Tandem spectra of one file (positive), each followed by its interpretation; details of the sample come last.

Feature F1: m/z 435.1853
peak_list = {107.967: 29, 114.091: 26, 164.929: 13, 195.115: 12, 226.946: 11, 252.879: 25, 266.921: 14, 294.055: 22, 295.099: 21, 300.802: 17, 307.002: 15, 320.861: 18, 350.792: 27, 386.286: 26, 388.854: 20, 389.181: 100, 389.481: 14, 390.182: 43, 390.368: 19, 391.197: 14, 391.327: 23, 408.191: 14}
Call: Losses from the precursor: CO2 to 391.197, CH2O2 to 389.181. RT 584 s.

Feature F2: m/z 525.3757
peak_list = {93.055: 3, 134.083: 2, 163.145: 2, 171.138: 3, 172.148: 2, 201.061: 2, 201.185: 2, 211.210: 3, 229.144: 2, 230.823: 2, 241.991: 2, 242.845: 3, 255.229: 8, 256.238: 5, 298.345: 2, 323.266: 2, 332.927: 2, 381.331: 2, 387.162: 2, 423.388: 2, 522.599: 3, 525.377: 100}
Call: Tentative composition C28H54NaO7+. This ion alone may not settle the call. RT 523 s.

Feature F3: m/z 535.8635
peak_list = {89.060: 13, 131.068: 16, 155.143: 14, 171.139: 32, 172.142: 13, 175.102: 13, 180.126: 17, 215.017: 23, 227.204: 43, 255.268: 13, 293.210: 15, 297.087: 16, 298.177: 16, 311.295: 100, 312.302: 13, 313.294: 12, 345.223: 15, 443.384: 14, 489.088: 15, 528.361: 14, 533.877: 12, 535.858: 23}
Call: Low-mass fragments fit 171.139 C10H19O2+, 89.060 C4H9O2+. RT 493 s.

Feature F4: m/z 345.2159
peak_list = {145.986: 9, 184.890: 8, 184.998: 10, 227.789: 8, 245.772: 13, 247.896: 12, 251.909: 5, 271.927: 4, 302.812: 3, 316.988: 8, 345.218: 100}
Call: Tentative composition C16H35NaO4P+. This ion alone may not settle the call. RT 515 s.

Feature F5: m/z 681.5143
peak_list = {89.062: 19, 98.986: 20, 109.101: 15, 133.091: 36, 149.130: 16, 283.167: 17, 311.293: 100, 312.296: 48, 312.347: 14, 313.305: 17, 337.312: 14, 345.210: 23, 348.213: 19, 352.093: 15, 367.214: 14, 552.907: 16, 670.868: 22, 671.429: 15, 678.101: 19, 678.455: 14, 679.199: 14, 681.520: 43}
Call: Tentative composition C36H73O11+. This ion alone may not settle the call. Much of the strong signal is not assigned to this ion. RT 508 s.

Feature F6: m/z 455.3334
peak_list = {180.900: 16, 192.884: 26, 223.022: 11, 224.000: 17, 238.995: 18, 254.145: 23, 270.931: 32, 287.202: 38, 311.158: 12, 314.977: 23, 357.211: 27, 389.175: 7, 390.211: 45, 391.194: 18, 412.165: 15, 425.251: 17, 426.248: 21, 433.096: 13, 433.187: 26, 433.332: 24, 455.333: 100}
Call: Tentative composition C24H48NaO6+. This ion alone may not settle the call. Much of the strong signal is not assigned to this ion. RT 479 s.

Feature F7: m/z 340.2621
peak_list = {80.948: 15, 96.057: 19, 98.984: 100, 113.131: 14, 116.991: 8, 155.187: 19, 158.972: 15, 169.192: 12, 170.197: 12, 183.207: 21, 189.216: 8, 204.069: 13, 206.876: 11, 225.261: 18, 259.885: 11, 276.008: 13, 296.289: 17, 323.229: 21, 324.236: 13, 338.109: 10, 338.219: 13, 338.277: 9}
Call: Tentative composition C16H39NO4P+. This ion alone may not settle the call. Much of the strong signal is not assigned to this ion. RT 575 s.

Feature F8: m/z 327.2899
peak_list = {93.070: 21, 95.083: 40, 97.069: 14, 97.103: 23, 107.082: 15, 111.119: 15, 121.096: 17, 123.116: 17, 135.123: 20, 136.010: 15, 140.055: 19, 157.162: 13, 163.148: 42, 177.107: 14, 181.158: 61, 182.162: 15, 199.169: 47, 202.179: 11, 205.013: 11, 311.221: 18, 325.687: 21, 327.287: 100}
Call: Tentative composition C20H39O3+. RT 411 s.

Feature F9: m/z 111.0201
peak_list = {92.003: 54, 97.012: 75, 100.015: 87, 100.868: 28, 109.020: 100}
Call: Tentative composition C2H8O3P+. This scan alone may not settle the call. RT 495 s.

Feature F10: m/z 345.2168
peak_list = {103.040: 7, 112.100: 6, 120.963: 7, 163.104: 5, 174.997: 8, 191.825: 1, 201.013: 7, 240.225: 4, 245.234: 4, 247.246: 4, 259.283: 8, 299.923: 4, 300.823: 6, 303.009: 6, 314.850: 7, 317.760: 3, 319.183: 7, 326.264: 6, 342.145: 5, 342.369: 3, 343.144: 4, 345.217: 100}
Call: Tentative composition C16H35NaO4P+. This ion alone may not settle the call. RT 435 s.

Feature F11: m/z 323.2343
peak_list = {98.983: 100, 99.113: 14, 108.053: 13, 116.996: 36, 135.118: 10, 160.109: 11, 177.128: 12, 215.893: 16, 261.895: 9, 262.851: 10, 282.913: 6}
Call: [M+H]+ of C16H35O4P; best candidate, uncertain: Bis(2-ethylhexyl) phosphate, CCCCC(CC)COP(=O)(O)OCC(CC)CCCC. Class: Organic phosphoric acids and derivatives. Confidence 0.53. RT 571 s.
Chance of each structure for C16H35O4P [M+H]+: 0.53 Bis(2-ethylhexyl) phosphate, CCCCC(CC)COP(=O)(O)OCC(CC)CCCC; 0.47 none of these
Fragment ions: 177.128 = C12H17O+ (C4H19O3P lost); 98.983 = H4O4P+

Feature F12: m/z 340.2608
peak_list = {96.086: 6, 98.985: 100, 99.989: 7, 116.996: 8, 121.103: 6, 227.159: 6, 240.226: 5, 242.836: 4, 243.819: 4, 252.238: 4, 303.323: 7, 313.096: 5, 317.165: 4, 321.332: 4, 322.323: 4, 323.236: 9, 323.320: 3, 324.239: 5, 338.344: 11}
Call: Tentative composition C16H39NO4P+. This ion alone may not settle the call. Confidence 0.55. RT 524 s.
Fragment ions: 323.236 = C16H36O4P+ (NH3 lost); 98.985 = H4O4P+

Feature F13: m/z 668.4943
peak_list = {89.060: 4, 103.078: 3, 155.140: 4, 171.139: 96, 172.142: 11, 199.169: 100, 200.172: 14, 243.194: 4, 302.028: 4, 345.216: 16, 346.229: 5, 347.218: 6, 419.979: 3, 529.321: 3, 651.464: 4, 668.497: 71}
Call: C34H70NO11+; most likely C34H66O11 as [M+NH4]+. No structure assigned. Confidence 0.90. RT 481 s.
Chance of each structure for C34H66O11 [M+NH4]+: 0.52 CCCCCCCCCC(=O)OCCOCCOCCOCCOCCOCCOCCOCCOC(=O)CCCCCCC; 0.18 CCCCCCCCCC(=O)OCCOCCOCCOCCOCCOCCOCCOCCOC(=O)C(CC)CCCC; 0.30 none of these
Fragment ions: 668.497 = C34H70NO11+ (precursor); 243.194 = C14H27O3+; 199.169 = C12H23O2+; 171.139 = C10H19O2+

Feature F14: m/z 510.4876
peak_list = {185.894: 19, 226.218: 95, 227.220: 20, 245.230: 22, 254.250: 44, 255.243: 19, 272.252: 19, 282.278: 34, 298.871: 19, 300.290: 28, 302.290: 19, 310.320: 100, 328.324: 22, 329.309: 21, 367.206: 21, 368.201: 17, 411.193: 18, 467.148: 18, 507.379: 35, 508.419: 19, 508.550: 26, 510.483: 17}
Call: Tentative composition C32H64NO3+. Much of the strong signal is not assigned to this ion. RT 591 s.

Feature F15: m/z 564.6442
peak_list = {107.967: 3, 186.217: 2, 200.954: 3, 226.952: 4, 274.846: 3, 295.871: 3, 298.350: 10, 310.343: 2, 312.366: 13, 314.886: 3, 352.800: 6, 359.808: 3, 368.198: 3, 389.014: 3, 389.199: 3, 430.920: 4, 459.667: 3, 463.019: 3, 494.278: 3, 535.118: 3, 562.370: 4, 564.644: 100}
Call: Tentative composition C39H82N+. RT 592 s.

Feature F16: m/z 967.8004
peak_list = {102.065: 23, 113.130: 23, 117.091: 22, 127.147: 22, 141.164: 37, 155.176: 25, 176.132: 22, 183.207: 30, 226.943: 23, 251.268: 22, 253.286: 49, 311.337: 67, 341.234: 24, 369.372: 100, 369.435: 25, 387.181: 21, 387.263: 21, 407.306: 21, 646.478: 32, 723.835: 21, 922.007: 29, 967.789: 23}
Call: Low-mass fragments fit 141.164 C10H21+, 127.147 C9H19+. RT 532 s.

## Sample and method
Source given for the study: Homo sapiens
Instrument: maXis
Study design: Personal beauty products brought in by volunteers were analysed by LC-MS/MS to catalogue ingredients that later appear on skin. The products were sampled before the study (T0) and when volunteers returned to their normal routine (weeks 7-9). Each run is one product from one volunteer.
Preparation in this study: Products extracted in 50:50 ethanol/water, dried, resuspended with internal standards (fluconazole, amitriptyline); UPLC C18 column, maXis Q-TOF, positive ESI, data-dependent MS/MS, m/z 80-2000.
Run details: method: UPLC-Q-TOF maXis positive mode; material: personal beauty product
Study: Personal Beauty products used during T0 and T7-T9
